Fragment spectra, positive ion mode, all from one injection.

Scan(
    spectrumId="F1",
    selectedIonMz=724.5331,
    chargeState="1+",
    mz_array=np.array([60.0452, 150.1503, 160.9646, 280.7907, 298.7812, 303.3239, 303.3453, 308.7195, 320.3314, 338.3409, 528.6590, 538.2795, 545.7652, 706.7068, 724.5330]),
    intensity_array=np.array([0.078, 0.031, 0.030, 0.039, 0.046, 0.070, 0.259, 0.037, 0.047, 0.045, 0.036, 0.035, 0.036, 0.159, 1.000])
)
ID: Ion formula C39H75NNaO9+; adduct and structure open. This ion alone may not settle the call. Retention 857 s.

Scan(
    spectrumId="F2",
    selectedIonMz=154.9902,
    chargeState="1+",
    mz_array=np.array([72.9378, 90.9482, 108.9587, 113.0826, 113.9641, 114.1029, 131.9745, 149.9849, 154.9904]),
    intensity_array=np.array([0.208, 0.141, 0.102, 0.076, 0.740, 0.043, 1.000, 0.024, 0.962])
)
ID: Likely inorganic or metal-containing ion. Confidence 0.80. Retention 858 s.

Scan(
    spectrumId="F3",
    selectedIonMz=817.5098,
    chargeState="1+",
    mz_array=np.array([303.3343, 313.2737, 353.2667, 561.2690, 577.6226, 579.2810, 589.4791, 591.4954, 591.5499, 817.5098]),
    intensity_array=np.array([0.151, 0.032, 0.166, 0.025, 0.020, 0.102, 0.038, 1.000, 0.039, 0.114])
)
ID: A weak lead: SQDG 32:0, C41H78O12S, [M+Na]+. Confidence 0.67. Retention 864 s.
Annotated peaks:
  817.5098: precursor
  579.2810: C25H48NaO11S+
  353.2667: C19H38NaO4+

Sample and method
Listed for the study as a whole: Synechococcus, environmental samples
Acquired on: Orbitrap QExactive HF
Preparation in this study: Solid-phase extracted DOM and algal extracts, reversed-phase LC, Orbitrap Q Exactive HF, positive mode MS2.
Sample metadata: material: marine DOM
Title: DOM Interlab-LCMS 2021 - lab15
